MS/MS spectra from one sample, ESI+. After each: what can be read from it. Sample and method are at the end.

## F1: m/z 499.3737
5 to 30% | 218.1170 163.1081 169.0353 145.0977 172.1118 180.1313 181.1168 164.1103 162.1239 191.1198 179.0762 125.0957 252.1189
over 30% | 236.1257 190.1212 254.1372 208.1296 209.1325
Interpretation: Small ions: 172.1118 C12H14N+. Formula: undetermined. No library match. Observed at 8.8 min.

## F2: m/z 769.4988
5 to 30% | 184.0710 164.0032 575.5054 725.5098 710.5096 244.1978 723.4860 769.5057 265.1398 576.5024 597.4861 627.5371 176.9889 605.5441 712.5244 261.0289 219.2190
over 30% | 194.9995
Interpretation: C40H75NaO10P+; most likely C40H75O10P as [M+Na]+. No structure assigned. Class: Glycerophospholipids. Observed at 8.8 min.
Peak assignments: 725.5098 C39H75NaO8P+ loss of CO2 | 723.4860 C39H73NaO8P+ loss of CH2O2 | 575.5054 C37H67O4+ loss of C3H8NaO6P | 265.1398 C13H22NaO4+

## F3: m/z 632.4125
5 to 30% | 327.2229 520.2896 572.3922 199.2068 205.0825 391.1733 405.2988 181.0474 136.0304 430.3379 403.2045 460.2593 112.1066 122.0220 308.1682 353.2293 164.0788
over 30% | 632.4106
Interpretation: Ion formula probably C36H58NO8+. A better scan would help confirm this. Observed at 9.1 min.

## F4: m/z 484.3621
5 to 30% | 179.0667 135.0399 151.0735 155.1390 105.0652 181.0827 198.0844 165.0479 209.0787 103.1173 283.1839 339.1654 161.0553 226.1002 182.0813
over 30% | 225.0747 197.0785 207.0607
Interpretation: Ion formula probably C27H50NO6+. Observed at 9.3 min.

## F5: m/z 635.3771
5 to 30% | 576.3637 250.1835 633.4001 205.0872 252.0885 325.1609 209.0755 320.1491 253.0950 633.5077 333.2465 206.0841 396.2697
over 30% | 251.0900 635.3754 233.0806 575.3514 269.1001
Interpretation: Ion formula probably C33H56NaO10+. Another ion of the same compound would help confirm this. Observed at 9.4 min.
Peak assignments: 635.3754 C33H56NaO10+ precursor | 575.3514 C31H52NaO8+ loss of C2H4O2 | 233.0806 C13H13O4+

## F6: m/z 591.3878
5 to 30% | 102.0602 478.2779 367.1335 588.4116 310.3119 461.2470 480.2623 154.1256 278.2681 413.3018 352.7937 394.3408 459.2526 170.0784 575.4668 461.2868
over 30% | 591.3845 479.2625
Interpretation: Ion formula probably C34H55O8+. A better scan would help confirm this. Observed at 9.6 min.

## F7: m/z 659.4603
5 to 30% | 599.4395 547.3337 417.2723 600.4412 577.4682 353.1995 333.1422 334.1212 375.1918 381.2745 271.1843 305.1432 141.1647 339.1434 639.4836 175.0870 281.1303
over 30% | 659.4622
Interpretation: C36H64N2NaO7+; most likely C36H64N2O7 as [M+Na]+. No structure assigned. A better scan would help confirm this. Observed at 9.7 min.
Peak assignments: 659.4622 C36H64N2NaO7+ precursor | 547.3337 C28H48N2NaO7+ loss of C8H16 | 175.0870 C10H11N2O+

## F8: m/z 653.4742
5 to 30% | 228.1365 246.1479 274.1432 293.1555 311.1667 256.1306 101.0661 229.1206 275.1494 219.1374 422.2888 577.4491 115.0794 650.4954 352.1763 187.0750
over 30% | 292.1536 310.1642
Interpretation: Ion formula probably C36H65N2O8+. Observed at 9.8 min.
Peak assignments: 577.4491 C35H61O6+ loss of CH4N2O2 | 422.2888 C24H40NO5+ | 352.1763 C18H26NO6+ | 310.1642 C16H24NO5+ | 292.1536 C16H22NO4+ | 275.1494 C13H23O6+ | 274.1432 C16H20NO3+ | 256.1306 C16H18NO2+ | 246.1479 C15H20NO2+ | 229.1206 C15H17O2+ | 228.1365 C15H18NO+ | 219.1374 C14H19O2+ | 187.0750 C12H11O2+

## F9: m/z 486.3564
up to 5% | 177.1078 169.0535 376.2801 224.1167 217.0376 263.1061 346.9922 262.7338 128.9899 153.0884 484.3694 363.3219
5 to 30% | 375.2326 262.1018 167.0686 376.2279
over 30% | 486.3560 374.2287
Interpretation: C28H49NNaO4+; most likely C28H49NO4 as [M+Na]+. No structure assigned. Class: Fatty Acyls. Another ion of the same compound would help confirm this. Observed at 9.9 min.
Peak assignments: 486.3560 C28H49NNaO4+ precursor | 374.2287 C20H33NNaO4+ loss of C8H16 | 262.1018 C12H17NNaO4+ | 153.0884 C7H14NaO2+

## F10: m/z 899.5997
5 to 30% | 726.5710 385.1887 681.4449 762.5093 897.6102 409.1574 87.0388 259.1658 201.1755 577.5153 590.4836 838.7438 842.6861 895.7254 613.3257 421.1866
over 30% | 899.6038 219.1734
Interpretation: Ion formula probably C56H83O9+. Another ion of the same compound would help confirm this. Observed at 10.1 min.

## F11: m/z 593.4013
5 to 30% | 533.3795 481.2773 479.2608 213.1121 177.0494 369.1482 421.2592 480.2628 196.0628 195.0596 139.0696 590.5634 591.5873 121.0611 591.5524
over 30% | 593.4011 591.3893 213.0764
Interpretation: The ion is C32H58NaO8+. A better scan would help confirm this. Observed at 10.1 min.

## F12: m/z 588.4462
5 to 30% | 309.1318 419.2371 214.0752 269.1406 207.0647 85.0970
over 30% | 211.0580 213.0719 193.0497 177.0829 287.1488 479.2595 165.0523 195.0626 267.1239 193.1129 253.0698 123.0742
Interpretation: Ion formula probably C32H62NO8+. Another ion of the same compound would help confirm this. Observed at 10.2 min.

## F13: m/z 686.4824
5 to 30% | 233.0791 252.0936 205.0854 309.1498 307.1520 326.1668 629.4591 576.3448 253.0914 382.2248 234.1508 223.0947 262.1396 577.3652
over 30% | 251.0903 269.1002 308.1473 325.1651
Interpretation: Ion formula probably C37H68NO10+. Another ion of the same compound would help confirm this. Observed at 10.2 min.
Peak assignments: 629.4591 C35H65O9+ loss of C2H3NO | 325.1651 C17H25O6+ | 308.1473 C16H22NO5+ | 307.1520 C17H23O5+ | 269.1002 C13H17O6+ | 253.0914 C9H17O8+ | 251.0903 C13H15O5+ | 233.0791 C13H13O4+ | 223.0947 C12H15O4+ | 205.0854 C12H13O3+

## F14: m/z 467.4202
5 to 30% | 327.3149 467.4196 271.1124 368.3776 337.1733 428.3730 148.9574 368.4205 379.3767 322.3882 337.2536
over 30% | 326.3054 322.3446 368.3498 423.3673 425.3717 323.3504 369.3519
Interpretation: Losses from the precursor: C3H6 to 425.3717. Ranked ion formulas (unconfirmed): C28H55N2O3+ 0.37. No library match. Observed at 10.2 min.

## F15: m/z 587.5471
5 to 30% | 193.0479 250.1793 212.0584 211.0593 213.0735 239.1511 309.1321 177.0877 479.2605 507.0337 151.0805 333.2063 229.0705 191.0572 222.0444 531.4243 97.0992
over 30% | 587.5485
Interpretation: Ion formula probably C36H72N2NaO2+. Another ion of the same compound would help confirm this. Observed at 10.3 min.

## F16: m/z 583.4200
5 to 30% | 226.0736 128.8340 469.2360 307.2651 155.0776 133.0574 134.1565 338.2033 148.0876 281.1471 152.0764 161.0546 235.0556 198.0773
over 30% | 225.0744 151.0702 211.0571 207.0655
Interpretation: Ion formula probably C33H59O8+. Another ion of the same compound would help confirm this. Some main peaks are unassigned, so the spectrum may be mixed. Observed at 10.3 min.

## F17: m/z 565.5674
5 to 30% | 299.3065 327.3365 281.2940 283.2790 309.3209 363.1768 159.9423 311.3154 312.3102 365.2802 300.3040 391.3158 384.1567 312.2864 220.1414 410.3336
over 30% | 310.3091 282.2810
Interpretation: Ion formula probably C36H73N2O2+. Observed at 10.4 min.
Candidates for C36H72N2O2 [M+H]+, with the chance of each: N-[2-(hexadecanoylamino)ethyl]octadecanamide, CCCCCCCCCCCCCCCCCC(=O)NCCNC(=O)CCCCCCCCCCCCCCC, p=34% | N-[4-(hexadecanoylamino)butyl]hexadecanamide, CCCCCCCCCCCCCCCC(=O)NCCCCNC(=O)CCCCCCCCCCCCCCC, p=8% | something else, p=58%
Peak assignments: 327.3365 C20H43N2O+ | 312.2864 C19H38NO2+ | 310.3091 C20H40NO+ | 299.3065 C18H39N2O+ | 281.2940 C18H37N2+

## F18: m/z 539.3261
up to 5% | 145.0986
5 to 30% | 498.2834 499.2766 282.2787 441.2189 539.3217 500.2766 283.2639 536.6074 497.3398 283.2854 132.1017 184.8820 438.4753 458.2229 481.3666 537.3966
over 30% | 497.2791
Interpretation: Ion formula probably C31H49NaO4P+. Another ion of the same compound would help confirm this. Observed at 10.4 min.
Peak assignments: 539.3217 C31H49NaO4P+ precursor | 497.2791 C28H43NaO4P+ loss of C3H6 | 441.2189 C24H35NaO4P+ loss of C7H14

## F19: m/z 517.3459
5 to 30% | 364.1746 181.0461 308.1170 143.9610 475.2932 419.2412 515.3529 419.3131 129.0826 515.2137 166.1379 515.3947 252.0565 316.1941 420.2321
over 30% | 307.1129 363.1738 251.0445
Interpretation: The ion is C31H50O4P+. A better scan would help confirm this. Observed at 10.4 min.

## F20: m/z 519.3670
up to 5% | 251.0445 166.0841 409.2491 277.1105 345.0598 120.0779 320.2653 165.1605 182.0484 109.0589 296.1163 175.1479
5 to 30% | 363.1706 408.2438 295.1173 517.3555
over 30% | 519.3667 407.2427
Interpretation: Ion formula probably C29H52NaO6+. A better scan would help confirm this. Observed at 10.4 min.

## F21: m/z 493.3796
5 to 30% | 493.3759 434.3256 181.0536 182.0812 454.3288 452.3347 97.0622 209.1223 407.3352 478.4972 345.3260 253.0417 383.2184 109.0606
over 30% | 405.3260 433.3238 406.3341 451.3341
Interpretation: Losses from the precursor: C3H6 to 451.3341. Formula: undetermined. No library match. Observed at 10.4 min.

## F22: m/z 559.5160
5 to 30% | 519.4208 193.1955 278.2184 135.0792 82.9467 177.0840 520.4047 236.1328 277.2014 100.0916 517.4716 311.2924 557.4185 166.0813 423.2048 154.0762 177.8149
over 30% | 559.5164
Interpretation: Ion formula probably C34H68N2NaO2+. Another ion of the same compound would help confirm this. Observed at 10.5 min.

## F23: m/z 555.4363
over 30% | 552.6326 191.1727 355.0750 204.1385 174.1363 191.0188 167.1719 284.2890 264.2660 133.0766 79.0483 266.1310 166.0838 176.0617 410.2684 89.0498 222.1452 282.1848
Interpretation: Ion formula probably C31H59N2O6+. Another ion of the same compound would help confirm this. Observed at 10.5 min.

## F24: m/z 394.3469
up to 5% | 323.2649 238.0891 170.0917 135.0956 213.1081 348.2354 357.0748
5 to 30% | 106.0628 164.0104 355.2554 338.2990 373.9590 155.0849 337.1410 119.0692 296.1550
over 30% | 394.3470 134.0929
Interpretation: Ion formula probably C28H44N+. A better scan would help confirm this. Observed at 10.6 min.

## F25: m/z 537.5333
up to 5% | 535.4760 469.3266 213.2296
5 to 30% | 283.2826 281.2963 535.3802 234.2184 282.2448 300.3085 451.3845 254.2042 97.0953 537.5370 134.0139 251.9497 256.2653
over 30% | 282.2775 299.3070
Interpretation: Ion formula probably C34H69N2O2+. A better scan would help confirm this. Observed at 10.7 min.
Candidates for C34H68N2O2 [M+H]+, with the chance of each: N-[2-(hexadecanoylamino)ethyl]hexadecanamide, CCCCCCCCCCCCCCCC(=O)NCCNC(=O)CCCCCCCCCCCCCCC, p=24% | 2-hexyl-N-[2-(2-hexyldecanoylamino)ethyl]decanamide, CCCCCCCCC(CCCCCC)C(=O)NCCNC(=O)C(CCCCCC)CCCCCCCC, p=4% | something else, p=72%
Peak assignments: 537.5370 C34H69N2O2+ precursor | 299.3070 C18H39N2O+ | 282.2775 C18H36NO+ | 281.2963 C18H37N2+

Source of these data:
Organism listed for the study: Homo sapiens
Instrument: maXis
Preparation in this study: Sputum-derived communities cultured in tubes, sectioned by depth, extracted with solvent; LC-MS/MS on a Bruker maXis.
Treatment: untreated
Material: sputum culture section
Title: 3D WinCF Tubes
